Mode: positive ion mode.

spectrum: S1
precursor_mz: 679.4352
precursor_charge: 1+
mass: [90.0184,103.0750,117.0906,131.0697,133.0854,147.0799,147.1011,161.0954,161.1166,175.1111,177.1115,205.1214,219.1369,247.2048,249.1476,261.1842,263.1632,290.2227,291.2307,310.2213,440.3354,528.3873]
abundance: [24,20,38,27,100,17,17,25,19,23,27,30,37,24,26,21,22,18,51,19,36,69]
Small ions: 161.1166 C8H17O3+, 147.1011 C7H15O3+, 133.0854 C6H13O3+, 131.0697 C6H11O3+, 117.0906 C6H13O2+, 103.0750 C5H11O2+. Possible markers: 133.0854 (polyethylene glycol unit). Tentative formulas, best first: C33H63N2O12+ 0.12. Retention time: 16.7 min.

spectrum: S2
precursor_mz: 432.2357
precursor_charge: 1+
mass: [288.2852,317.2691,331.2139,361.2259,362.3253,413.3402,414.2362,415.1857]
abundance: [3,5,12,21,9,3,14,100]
Tentative composition C24H34NO6+. A better scan would help confirm this. Much of the strong signal is not assigned to this ion. Retention time: 16.8 min.

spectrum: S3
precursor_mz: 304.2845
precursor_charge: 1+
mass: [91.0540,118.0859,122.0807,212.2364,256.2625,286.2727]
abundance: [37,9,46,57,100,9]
Tentative formulas, best first: C17H38NO3+ 0.72. If right, neutral C17H37NO3, [M+H]+. Assuming C17H38NO3+: main product ions: 286.2727 C17H36NO2+, 256.2625 C16H34NO+, 212.2364 C14H30N+, 122.0807 C4H12NO3+, 118.0859 C5H12NO2+, 91.0540 C7H7+. Retention time: 16.8 min.

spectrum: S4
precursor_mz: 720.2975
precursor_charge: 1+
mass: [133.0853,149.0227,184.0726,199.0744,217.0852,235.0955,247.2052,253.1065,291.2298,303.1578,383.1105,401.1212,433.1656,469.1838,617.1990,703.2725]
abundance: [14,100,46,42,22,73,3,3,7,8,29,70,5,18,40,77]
Losses from the precursor: NH3 to 703.2725. Tentative formulas, best first: C39H46NO12+ 0.70. If right, neutral C39H42O12, [M+NH4]+. Assuming C39H46NO12+: peaks explained: 703.2725 C39H43O12+, 617.1990 C34H33O11+, 469.1838 C26H29O8+, 401.1212 C21H21O8+, 383.1105 C21H19O7+, 303.1578 C18H23O4+, 291.2298 C19H31O2+, 235.0955 C13H15O4+, 217.0852 C13H13O3+, 199.0744 C13H11O2+, 149.0227 C8H5O3+, 133.0853 C6H13O3+. Retention time: 16.8 min.

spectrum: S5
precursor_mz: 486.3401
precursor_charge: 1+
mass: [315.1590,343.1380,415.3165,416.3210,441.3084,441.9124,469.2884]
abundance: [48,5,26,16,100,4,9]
Tentative composition C26H48NO7+. A better scan would help confirm this. Estimated probability 0.90. Retention time: 16.8 min.
Fragment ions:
441.3084: C24H43NO6+•

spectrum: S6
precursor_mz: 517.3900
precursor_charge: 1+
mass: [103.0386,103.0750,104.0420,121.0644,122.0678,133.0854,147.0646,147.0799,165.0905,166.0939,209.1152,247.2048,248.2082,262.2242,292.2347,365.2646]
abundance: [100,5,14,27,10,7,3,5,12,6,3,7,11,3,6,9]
Small ions: 133.0854 C6H13O3+, 121.0644 C8H9O+, 103.0386 C4H7O3+. Retention time: 16.9 min.

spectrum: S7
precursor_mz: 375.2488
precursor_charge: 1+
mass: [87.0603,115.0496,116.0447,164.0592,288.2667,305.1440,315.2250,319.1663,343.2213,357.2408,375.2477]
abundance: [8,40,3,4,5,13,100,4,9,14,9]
Tentative composition C21H36NaO4+. This ion alone may not settle the call. Much of the strong signal is not assigned to this ion. Retention time: 16.9 min.

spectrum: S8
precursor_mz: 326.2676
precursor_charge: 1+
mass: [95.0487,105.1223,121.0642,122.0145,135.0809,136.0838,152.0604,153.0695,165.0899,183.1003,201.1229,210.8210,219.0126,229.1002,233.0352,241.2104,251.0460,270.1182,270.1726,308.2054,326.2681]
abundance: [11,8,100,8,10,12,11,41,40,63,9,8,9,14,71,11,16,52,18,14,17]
Tentative composition C19H36NO3+. Retention time: 17.0 min.

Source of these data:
Sample origin: Homo sapiens
MS platform: LTQ Orbitrap Velos
Preparation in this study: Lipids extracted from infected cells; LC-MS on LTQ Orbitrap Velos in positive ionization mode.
Dose: MOI 5
Method: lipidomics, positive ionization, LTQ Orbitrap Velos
Material: cells
Time: 24 h post-infection
Strain: 2B4
Treatment: mock infection
Title: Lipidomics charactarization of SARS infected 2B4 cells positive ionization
Tags: proteomics
MassIVE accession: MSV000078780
